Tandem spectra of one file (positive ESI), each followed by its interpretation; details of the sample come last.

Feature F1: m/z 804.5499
184.0739=999,146.9819=733,804.5477=341 <C46H79NO8P+ precursor>,601.5179=276 <C39H69O4+>,623.4962=162,625.5062=99,265.2488=91,621.4894=83,747.4862=82,124.9982=74,745.4788=74 <C43H70O8P+ (loss of C3H9N)>,622.4979=69,135.1184=67,624.4973=63,602.5284=61,502.3266=57 <C26H49NO6P+>,599.4913=57,603.5424=57,465.2302=51
ID: Probably PC 38:7, C46H78NO8P, as [M+H]+. A better scan would help confirm this. tR 625 s.

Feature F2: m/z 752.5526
184.0741=999,185.0751=169,125.0009=83,361.2673=78,748.6165=70,146.9841=54 <C4H4O4P+>,750.5910=53,186.0756=51,551.5096=50,697.4781=43,749.6108=38
ID: Best ion formula, uncertain: C43H79NO7P+. A better scan would help confirm this. tR 768 s.

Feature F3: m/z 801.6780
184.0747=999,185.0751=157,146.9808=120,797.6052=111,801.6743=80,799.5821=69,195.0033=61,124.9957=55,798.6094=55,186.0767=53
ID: A weak lead: SM 41:2;O2, C46H91N2O6P, [M+H]+. What was isolated is the M+2 isotope of that ion. tR 689 s.

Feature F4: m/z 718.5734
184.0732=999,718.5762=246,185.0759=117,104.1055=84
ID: C40H81NO7P+; most likely C40H80NO7P as [M+H]+. No structure assigned. tR 619 s.

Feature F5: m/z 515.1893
269.0901=999,356.2961=171,270.0919=155,374.3016=111,338.2859=73,271.0991=60 <C17H11N4+>,339.2876=47,398.3042=47,416.3125=45,100.1127=40 <C6H14N+>,375.3032=33,140.1056=32,181.0786=31
ID: [2M+Na]+ of C13H14N2O3, probably N-Acetyltryptophan, CC(=O)NC(Cc1c[nH]c2ccccc12)C(=O)O. Another ion of the same compound would help confirm this. tR 242 s.

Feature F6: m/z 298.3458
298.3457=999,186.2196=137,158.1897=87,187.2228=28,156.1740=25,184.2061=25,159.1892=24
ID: Ion formula C20H44N+; adduct and structure open. A better scan would help confirm this. tR 494 s.

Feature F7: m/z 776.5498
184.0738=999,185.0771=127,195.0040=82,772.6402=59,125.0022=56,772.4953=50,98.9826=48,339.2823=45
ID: Best ion formula, uncertain: C41H79NO10P+. tR 830 s.

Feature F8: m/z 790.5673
184.0743=999,788.6165=177,605.5511=134 <C39H73O4+ (loss of C7H8NO3P)>,125.0020=97,337.2769=77,185.0785=62,787.6012=60,339.2915=56 <C21H39O3+>,786.6007=55,313.2779=47,790.5771=44 <C46H81NO7P+ precursor>,603.5383=34,335.2564=31,606.5605=31,338.2787=29,598.4764=29,597.4903=26,314.2797=24,186.0801=21
ID: Best ion formula, uncertain: C46H81NO7P+. A better scan would help confirm this. tR 725 s.

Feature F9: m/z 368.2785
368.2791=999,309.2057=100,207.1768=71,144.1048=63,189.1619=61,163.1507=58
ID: Ion formula C21H38NO4+; adduct and structure open. tR 401 s.

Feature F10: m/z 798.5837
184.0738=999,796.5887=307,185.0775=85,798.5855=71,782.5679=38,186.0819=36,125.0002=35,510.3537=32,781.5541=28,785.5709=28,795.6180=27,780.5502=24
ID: Best ion formula, uncertain: C45H83NO8P+. What was isolated is the M+2 isotope of that ion. tR 677 s.

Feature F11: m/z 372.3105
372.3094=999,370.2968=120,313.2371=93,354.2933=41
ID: Best ion formula, uncertain: C21H42NO4+. tR 449 s.

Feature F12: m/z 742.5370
184.0738=999,742.5341=433 <C39H78NNaO8P+ precursor>,146.9837=185 <C4H4O4P+>,537.4894=110,603.5313=108 <C37H72NaO4+ (loss of C2H6NO4P)>,124.9959=77,605.5453=77,604.5417=57 <C35H75NO4P+ (loss of C4H3NaO4)>,308.2936=56,740.5374=48
ID: Best ion formula, uncertain: C39H78NNaO8P+. Likely class: Glycerophospholipids. Another ion of the same compound would help confirm this. tR 686 s.

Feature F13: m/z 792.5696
184.0741=999,603.5326=692 <C39H71O4+ (loss of C3H12NO6P)>,604.5317=350 <C38H70NO4+ (loss of C4H13O6P)>,605.5443=283,788.6165=156,265.2518=96 <C18H33O+>,339.2885=93 <C21H39O3+>,734.5651=93 <C40H81NO8P+ (loss of C2H2O2)>,606.5433=86 <C38H72NO4+ (loss of C4H11O6P)>,341.3071=82 <C21H41O3+>,790.6301=75,789.6036=75,111.1115=71,247.2443=66 <C18H31+>,790.5583=63,121.1059=61,146.9836=57 <C4H4O4P+>,198.9733=56,267.2650=54,652.5447=49 <C39H75NO4P+ (loss of C3H8O6)>,736.6033=49,735.5796=46,756.5327=46,788.5388=46,185.0748=46,186.0773=44
ID: Best ion formula, uncertain: C42H83NO10P+. A better scan would help confirm this. tR 851 s.

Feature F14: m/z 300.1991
283.1750=999 <C12H27O7+ (loss of NH3)>,133.0861=299 <C6H13O3+ (loss of C6H17NO4)>,177.1125=163,284.1763=126,239.1461=75,195.1224=49 <C8H19O5+ (loss of C4H11NO2)>,221.1450=29,151.0990=24,240.1563=23,285.1837=23
ID: [M+NH4]+ of C12H26O7; best candidate, uncertain: Hexaethylene glycol, OCCOCCOCCOCCOCCOCCO. tR 187 s.
Ranked candidates for C12H26O7 [M+NH4]+: 0.63 Hexaethylene glycol, OCCOCCOCCOCCOCCOCCO | 0.37 not listed

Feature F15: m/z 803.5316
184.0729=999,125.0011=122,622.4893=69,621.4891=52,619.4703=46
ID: Best ion formula, uncertain: C44H78NNaO8P+. What was isolated is the M+1 isotope of that ion. tR 941 s.

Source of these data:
Organism: Homo sapiens
Acquired on: maXis
Study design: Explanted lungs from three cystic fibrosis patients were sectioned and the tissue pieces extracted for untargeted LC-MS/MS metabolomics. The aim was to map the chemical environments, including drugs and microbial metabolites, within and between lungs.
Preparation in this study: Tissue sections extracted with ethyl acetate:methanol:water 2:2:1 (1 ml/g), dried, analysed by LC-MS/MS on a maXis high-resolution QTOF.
Run details: clinical group: cystic fibrosis; material: lung tissue; extract: ethyl acetate:methanol:water 2:2:1
Dataset: Cystic Fibrosis Human lung tissue
Repository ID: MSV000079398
